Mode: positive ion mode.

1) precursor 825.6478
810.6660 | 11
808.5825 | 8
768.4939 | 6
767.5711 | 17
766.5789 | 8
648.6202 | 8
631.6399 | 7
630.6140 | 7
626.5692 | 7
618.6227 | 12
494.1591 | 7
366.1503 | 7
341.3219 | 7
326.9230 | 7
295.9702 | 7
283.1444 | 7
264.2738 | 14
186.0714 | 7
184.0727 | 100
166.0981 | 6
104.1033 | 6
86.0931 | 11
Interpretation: Main product ions: 767.5711 C43H80N2O7P+, 631.6399 C43H83O2+, 630.6140 C42H80NO2+, 341.3219 C25H41+. Ion C47H90N2O7P+, likely [M+NH4]+ of C47H86NO7P; structure open. (p = 0.74). Eluted at 8.8 min.

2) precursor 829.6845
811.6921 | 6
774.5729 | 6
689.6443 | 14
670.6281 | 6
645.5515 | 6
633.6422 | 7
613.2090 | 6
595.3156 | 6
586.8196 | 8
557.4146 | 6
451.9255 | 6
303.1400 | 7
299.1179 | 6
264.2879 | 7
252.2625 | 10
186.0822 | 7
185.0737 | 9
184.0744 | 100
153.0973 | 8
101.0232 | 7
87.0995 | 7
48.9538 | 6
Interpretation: Ion formula probably C47H94N2O7P+. This scan alone may not settle the call. (p = 0.77). Eluted at 7.6 min.

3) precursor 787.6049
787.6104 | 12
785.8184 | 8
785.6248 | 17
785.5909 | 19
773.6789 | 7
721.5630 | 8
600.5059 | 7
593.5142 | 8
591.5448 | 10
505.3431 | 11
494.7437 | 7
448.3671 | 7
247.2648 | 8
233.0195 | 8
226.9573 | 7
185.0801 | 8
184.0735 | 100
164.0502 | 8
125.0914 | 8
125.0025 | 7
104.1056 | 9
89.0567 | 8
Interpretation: Ion formula probably C44H85NO8P+. The selected precursor is its M+1 isotope peak. (p = 0.79). Eluted at 12.2 min.

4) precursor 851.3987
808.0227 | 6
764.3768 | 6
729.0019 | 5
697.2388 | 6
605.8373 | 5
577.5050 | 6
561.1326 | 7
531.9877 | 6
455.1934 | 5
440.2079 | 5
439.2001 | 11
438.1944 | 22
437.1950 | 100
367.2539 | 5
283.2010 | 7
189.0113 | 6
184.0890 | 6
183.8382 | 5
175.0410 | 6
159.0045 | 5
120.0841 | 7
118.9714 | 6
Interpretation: Ion formula probably C48H60NaO12+. This scan alone may not settle the call. (p = 0.77). Eluted at 6.0 min.

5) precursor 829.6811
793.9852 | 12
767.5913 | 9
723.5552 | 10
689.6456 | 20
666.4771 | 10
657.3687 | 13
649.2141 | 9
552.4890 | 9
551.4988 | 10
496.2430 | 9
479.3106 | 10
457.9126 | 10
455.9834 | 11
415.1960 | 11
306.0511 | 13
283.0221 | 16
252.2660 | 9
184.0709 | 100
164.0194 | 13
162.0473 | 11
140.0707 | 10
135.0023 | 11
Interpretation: Ion formula probably C47H94N2O7P+. This scan alone may not settle the call. (p = 0.72). Eluted at 7.2 min.

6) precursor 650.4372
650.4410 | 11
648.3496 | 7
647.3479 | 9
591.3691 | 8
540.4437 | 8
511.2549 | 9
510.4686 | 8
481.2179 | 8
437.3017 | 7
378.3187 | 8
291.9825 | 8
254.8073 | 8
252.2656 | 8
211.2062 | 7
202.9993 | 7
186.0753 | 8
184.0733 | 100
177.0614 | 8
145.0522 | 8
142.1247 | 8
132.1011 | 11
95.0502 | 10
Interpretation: Fragments: 132.1011 C6H14NO2+, 95.0502 C6H7O+. Likely the lipid PC 25:1;O (C33H64NO9P, [M+H]+). (p = 0.74). Eluted at 7.8 min.

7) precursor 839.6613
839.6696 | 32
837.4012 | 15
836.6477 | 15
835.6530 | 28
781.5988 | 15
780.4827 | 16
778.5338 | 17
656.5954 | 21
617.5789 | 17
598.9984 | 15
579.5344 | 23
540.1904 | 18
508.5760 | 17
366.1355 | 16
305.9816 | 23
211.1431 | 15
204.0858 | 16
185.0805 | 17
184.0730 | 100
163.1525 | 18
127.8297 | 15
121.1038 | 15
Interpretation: Ion formula probably C48H92N2O7P+. This scan alone may not settle the call. Eluted at 9.3 min.

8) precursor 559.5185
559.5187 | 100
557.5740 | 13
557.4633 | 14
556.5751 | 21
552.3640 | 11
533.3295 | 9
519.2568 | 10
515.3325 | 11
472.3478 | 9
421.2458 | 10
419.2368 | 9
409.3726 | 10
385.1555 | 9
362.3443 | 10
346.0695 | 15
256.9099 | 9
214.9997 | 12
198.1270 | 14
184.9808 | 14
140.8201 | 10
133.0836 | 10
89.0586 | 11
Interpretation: Ion formula probably C34H68N2NaO2+. Another ion of the same compound would help confirm this. Eluted at 11.0 min.

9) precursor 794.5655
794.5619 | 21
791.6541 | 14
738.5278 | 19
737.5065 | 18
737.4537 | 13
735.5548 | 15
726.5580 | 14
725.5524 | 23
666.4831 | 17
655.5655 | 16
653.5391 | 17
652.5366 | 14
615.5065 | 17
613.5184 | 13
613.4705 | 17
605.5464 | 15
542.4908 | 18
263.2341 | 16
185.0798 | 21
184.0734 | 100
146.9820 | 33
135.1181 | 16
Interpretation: Ion formula probably C45H81NO8P+. (p = 0.74). Eluted at 9.7 min.

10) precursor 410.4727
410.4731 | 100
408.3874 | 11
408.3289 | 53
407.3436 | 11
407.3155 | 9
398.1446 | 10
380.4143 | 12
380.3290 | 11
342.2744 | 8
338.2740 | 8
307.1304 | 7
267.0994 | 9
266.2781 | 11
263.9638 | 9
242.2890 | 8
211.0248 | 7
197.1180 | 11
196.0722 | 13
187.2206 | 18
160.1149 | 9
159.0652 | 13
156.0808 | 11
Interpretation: Ion formula probably C28H60N+. This scan alone may not settle the call. Some main peaks are unassigned, so the spectrum may be mixed. Eluted at 10.7 min.

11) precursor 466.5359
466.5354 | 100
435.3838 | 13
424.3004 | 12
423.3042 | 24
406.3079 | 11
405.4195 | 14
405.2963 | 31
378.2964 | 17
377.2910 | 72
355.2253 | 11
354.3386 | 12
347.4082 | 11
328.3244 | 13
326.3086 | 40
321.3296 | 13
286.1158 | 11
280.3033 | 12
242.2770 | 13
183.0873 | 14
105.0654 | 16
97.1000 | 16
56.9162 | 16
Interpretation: Ion formula probably C32H68N+. This scan alone may not settle the call. Some main peaks are unassigned, so the spectrum may be mixed. Eluted at 9.6 min.

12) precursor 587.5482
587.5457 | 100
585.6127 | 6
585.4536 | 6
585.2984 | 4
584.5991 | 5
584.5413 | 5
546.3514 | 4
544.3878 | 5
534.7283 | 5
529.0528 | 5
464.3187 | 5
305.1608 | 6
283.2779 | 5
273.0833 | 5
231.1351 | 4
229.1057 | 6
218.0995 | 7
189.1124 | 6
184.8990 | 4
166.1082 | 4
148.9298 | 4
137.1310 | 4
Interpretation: The ion is C36H72N2NaO2+. Another ion of the same compound would help confirm this. Eluted at 10.4 min.

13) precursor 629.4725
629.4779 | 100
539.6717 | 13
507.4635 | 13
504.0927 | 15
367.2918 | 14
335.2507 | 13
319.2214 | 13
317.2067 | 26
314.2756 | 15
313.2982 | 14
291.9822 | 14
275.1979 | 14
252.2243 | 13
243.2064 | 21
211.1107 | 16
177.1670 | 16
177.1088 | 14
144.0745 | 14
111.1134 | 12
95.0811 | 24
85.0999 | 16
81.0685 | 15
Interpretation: Ion formula probably C37H66NaO6+. Another ion of the same compound would help confirm this. Eluted at 11.2 min.

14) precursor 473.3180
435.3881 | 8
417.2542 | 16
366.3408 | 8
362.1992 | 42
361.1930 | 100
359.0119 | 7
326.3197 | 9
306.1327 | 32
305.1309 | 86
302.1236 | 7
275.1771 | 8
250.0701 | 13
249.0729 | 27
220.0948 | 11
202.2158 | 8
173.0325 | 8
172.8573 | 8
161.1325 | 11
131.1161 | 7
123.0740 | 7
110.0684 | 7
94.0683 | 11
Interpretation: Peaks explained: 417.2542 C25H38O3P+, 361.1930 C21H30O3P+, 305.1309 C17H22O3P+, 161.1325 C12H17+. Ion C29H46O3P+, likely [M+H]+ of C29H45O3P; structure open. Class: Benzene and substituted derivatives. (p = 0.89). Eluted at 9.8 min.
Structure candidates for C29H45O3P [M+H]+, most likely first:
CC(C)(C)c1ccc(OP(C)(=O)Oc2ccc(C(C)(C)C)cc2C(C)(C)C)c(C(C)(C)C)c1 (0.25)
bis(2,4-ditert-butylphenyl) methyl phosphite, COP(Oc1ccc(C(C)(C)C)cc1C(C)(C)C)Oc1ccc(C(C)(C)C)cc1C(C)(C)C (0.14)
Cc1cc(C(C)(C)C)c(OP(O)Oc2ccc(C(C)(C)C)cc2C(C)(C)C)c(C(C)(C)C)c1 (0.11)
not listed (0.50)

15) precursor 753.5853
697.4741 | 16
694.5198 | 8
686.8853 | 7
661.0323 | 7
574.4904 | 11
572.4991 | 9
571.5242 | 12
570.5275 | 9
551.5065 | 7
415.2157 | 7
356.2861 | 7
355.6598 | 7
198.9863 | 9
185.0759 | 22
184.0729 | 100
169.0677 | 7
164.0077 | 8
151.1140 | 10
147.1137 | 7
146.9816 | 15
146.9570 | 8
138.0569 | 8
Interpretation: Fragment formulas: 694.5198 C40H73NO6P+, 147.1137 C6H15N2O2+. A weak lead: SM 38:4;O2, C43H81N2O6P, [M+H]+. (p = 0.57). Eluted at 8.7 min.

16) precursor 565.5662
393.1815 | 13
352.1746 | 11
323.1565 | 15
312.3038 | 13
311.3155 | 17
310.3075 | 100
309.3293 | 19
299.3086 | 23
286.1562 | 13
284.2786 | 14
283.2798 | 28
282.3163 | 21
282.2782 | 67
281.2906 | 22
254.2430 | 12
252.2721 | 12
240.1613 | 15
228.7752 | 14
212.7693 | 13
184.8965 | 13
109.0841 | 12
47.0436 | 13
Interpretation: Fragment formulas: 310.3075 C20H40NO+, 282.3163 C19H40N+, 282.2782 C18H36NO+. Ion formula probably C36H73N2O2+. Eluted at 10.4 min.

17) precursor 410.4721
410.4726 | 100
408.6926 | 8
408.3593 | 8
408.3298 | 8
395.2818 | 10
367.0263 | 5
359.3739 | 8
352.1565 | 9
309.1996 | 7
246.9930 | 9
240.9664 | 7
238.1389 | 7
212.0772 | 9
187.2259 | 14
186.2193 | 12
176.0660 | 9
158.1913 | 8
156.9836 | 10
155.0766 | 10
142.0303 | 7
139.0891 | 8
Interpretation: Ion formula probably C28H60N+. This scan alone may not settle the call. Eluted at 10.8 min.

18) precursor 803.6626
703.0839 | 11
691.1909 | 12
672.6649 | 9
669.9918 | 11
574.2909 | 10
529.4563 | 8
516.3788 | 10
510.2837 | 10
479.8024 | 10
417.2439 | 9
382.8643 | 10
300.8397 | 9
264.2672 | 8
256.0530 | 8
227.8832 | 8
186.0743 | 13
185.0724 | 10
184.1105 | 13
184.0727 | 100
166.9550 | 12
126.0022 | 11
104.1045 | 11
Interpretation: Main product ions: 516.3788 C28H55NO5P+, 264.2672 C18H34N+. Likely the lipid SM 40:0;O4 (C45H93N2O8P, [M+H-H2O]+). (p = 0.74). Eluted at 7.0 min.

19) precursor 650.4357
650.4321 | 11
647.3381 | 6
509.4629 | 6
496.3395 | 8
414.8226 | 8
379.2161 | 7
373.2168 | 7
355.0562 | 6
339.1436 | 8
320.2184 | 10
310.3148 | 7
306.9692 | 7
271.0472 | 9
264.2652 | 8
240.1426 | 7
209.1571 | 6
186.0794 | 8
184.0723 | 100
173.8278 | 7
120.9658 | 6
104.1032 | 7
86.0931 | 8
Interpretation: Likely the lipid PC 25:1;O (C33H64NO9P, [M+H]+). This scan alone may not settle the call. (p = 0.70). Eluted at 7.9 min.

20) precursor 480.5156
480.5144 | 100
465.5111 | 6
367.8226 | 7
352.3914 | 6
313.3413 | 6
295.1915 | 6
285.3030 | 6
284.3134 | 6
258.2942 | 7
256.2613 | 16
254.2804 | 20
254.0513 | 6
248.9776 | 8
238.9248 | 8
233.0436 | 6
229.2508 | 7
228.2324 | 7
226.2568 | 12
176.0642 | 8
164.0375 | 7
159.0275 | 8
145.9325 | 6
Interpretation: Ion formula probably C32H66NO+. This scan alone may not settle the call. Eluted at 11.4 min.

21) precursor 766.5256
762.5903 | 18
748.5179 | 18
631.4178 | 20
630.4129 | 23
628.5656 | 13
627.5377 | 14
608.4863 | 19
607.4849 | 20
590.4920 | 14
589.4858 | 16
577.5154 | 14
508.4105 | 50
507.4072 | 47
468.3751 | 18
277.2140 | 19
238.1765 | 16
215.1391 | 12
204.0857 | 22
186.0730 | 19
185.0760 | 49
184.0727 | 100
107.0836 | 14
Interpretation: Mass differences fit C6H8O6 to 590.4920. Eluted at 7.8 min.

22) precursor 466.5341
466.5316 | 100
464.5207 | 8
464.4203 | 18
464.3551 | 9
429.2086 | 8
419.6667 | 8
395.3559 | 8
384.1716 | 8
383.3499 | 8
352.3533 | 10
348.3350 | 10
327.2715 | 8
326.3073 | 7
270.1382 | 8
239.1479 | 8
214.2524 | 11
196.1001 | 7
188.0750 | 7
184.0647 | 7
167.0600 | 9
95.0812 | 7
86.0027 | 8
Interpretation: Ion formula probably C32H68N+. Eluted at 9.8 min.

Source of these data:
Study organism: Homo sapiens
MS platform: maXis
Preparation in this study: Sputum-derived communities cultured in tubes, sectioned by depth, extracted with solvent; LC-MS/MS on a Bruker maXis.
Treatment: tobramycin
Material: sputum culture section
Study: 3D WinCF Tubes
